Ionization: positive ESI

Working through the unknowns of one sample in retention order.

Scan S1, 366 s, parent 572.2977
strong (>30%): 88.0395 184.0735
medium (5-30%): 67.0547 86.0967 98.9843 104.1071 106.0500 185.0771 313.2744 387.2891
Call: A weak lead: LPS 22:5, C28H46NO9P, [M+H]+.

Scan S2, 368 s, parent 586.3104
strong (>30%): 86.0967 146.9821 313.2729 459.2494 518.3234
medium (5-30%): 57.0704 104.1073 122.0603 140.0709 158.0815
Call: Small ions: 158.0815 C7H12NO3+, 140.0709 C7H10NO2+, 122.0603 C7H8NO+, 104.1073 C5H14NO+, 86.0967 C5H12N+, 57.0704 C4H9+.

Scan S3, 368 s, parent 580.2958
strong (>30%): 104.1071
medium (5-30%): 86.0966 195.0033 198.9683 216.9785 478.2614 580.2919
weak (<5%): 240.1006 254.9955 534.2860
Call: Small ions: 104.1071 C5H14NO+, 86.0966 C5H12N+.

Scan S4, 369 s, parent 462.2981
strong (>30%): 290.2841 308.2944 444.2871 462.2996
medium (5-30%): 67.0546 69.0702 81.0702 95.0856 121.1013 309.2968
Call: Neutral losses: H2O to 444.2871. Probably LPE O-18:3, C23H44NO6P, as [M+H]+.

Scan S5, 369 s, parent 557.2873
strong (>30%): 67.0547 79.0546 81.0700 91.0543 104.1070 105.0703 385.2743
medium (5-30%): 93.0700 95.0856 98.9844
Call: A weak lead: LPG 22:6, C28H45O9P, [M+H]+.

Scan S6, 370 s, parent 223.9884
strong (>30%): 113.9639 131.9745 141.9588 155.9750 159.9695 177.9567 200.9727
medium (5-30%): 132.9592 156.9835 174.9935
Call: Likely inorganic or metal-containing ion.

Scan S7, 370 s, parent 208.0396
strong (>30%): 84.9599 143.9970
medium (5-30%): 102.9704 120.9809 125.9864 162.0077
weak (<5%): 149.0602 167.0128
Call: Probably not a sample metabolite as such: calcium adduct ion, CaC7H10N3O2+.

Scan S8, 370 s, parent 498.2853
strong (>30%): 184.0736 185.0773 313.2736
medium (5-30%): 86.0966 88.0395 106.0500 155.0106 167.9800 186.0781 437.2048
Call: A weak lead: LPS 16:0, C22H44NO9P, [M+H]+.

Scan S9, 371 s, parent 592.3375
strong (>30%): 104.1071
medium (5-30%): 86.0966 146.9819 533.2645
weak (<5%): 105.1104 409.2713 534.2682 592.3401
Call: Neutral losses: C3H9N to 533.2645. A weak lead: LPC 22:5, C30H52NO7P, [M+Na]+.

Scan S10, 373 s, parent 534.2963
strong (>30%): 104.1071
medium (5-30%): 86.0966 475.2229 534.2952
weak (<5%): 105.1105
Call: Neutral losses: C3H9N to 475.2229. Probably LPC 16:0, C24H50NO7P, as [M+K]+.

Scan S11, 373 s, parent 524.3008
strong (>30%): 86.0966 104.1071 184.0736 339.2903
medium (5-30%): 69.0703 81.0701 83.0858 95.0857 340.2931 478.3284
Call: Likely formula C24H46NO9P ([M+H]+, ion C24H47NO9P+). A better scan would help confirm this.

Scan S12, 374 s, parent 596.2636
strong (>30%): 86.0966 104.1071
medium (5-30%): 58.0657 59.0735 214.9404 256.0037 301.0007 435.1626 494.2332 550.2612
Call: Small ions: 104.1071 C5H14NO+, 86.0966 C5H12N+, 58.0657 C3H8N+.

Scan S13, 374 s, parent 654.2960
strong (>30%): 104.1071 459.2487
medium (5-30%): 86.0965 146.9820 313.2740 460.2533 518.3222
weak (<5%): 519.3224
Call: Small ions: 104.1071 C5H14NO+, 86.0965 C5H12N+.

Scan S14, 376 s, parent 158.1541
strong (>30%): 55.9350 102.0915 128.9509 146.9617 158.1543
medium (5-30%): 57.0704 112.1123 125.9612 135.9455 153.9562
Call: Neutral losses: C2H6O to 112.1123, C4H8 to 102.0915. Likely formula C9H19NO ([M+H]+, ion C9H20NO+).

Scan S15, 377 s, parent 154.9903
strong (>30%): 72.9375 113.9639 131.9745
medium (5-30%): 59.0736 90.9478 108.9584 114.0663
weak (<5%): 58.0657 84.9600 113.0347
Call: Likely inorganic or metal-containing ion.

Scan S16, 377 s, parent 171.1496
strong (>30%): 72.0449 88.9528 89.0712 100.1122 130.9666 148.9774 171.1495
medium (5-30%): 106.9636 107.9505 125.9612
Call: Likely formula C9H18N2O ([M+H]+, ion C9H19N2O+). Some main peaks are unassigned, so the spectrum may be mixed.

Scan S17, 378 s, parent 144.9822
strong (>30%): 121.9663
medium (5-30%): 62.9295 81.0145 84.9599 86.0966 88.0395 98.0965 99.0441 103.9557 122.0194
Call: Likely inorganic or metal-containing ion.

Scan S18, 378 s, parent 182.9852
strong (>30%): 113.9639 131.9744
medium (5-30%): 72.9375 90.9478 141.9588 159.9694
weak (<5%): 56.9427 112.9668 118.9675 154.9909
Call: Likely inorganic or metal-containing ion.

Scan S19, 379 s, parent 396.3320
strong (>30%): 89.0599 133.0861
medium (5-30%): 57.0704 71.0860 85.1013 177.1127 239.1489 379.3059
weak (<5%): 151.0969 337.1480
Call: Neutral losses: NH3 to 379.3059. Tentatively 2-[2-[2-[2-(2-decoxyethoxy)ethoxy]ethoxy]ethoxy]ethanol, CCCCCCCCCCOCCOCCOCCOCCOCCO or a related isomer (C20H42O6, [M+NH4]+). Class: Organooxygen compounds.
Structure candidates for C20H42O6 [M+NH4]+, most likely first: 2-[2-[2-[2-(2-decoxyethoxy)ethoxy]ethoxy]ethoxy]ethanol, CCCCCCCCCCOCCOCCOCCOCCOCCO 0.52 | CCCCC(C)CCCCOCCOCCOCCOCCOCCO 0.06 | CCCCCCC(C)CCOCCOCCOCCOCCOCCO 0.05 | CC(C)CCCCCCCOCCOCCOCCOCCOCCO 0.04 | CCCCCC(C)CCCOCCOCCOCCOCCOCCO 0.04 | other 0.29

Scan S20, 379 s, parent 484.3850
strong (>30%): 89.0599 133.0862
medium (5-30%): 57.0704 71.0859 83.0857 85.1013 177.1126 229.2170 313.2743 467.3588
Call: Neutral losses: NH3 to 467.3588. Tentatively CCCCCCCCCCOCCOCCOCCOCCOCCOCCOCCO or a related isomer (C24H50O8, [M+NH4]+). Class: Organooxygen compounds.
Structure candidates for C24H50O8 [M+NH4]+, most likely first: CCCCCCCCCCOCCOCCOCCOCCOCCOCCOCCO 0.66 | other 0.34

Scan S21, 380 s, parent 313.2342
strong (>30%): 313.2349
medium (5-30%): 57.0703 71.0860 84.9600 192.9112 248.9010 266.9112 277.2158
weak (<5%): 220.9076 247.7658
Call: Composition C16H34NaO4+; not identified further. This ion alone may not settle the call.

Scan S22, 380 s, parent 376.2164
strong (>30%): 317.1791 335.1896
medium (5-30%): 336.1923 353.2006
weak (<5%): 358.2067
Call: Candidate ion formulas, none certain: C18H34NO5S+ (score 0.15, explains 72%).

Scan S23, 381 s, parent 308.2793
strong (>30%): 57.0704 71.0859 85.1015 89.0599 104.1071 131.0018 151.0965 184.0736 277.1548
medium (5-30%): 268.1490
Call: Small ions: 104.1071 C5H14NO+, 89.0599 C4H9O2+, 85.1015 C6H13+, 71.0859 C5H11+, 57.0704 C4H9+.

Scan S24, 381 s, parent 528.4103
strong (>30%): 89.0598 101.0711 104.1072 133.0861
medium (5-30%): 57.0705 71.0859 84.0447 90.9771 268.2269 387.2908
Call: Composition C26H58NO9+; not identified further. Class: Organooxygen compounds. A better scan would help confirm this.

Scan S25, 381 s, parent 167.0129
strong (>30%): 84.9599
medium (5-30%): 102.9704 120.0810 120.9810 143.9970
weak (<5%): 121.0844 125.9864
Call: Probably not a sample metabolite as such: calcium adduct ion, CaC5H7N2O2+.

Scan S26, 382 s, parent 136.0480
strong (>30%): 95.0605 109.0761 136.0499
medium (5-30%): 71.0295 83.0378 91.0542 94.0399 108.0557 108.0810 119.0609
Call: Best ion formula, uncertain: C4H7N3NaO+. This ion alone may not settle the call.

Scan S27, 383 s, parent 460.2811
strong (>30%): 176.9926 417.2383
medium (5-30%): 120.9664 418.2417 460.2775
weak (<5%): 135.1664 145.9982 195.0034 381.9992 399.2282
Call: A weak lead: LPE O-16:1, C21H44NO6P, [M+Na]+.

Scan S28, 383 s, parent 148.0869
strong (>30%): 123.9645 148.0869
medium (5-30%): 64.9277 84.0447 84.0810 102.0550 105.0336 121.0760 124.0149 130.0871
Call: Neutral losses: HCN to 121.0760. Best ion formula, uncertain: C8H10N3+. A better scan would help confirm this.

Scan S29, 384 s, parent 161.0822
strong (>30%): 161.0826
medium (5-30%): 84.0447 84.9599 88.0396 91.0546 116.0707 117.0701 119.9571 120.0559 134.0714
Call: Neutral losses: HCN to 134.0714. Best ion formula, uncertain: C8H9N4+.

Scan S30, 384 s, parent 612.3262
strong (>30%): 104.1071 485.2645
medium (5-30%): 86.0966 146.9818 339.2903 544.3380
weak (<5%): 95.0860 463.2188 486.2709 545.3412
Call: Small ions: 104.1071 C5H14NO+, 86.0966 C5H12N+.

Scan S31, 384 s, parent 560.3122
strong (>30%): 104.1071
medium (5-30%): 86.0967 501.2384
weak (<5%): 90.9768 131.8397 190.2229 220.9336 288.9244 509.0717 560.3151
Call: Neutral losses: C3H9N to 501.2384. Probably LPC 18:1, C26H52NO7P, as [M+K]+.

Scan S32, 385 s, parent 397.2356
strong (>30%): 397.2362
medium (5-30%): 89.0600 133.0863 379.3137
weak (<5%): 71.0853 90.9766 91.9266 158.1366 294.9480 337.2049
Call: Likely formula C23H34O4 ([M+Na]+, ion C23H34NaO4+). This ion alone may not settle the call.

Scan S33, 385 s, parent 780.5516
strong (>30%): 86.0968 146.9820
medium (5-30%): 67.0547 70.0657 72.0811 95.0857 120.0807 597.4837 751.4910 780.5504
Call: Likely formula C42H80NO8P ([M+Na]+, ion C42H80NNaO8P+). Class: Glycerophospholipids.

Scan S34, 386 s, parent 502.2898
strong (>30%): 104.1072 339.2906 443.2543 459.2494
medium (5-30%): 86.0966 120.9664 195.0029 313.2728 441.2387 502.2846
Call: Probably LPE 18:1, C23H46NO7P, as [M+Na]+.
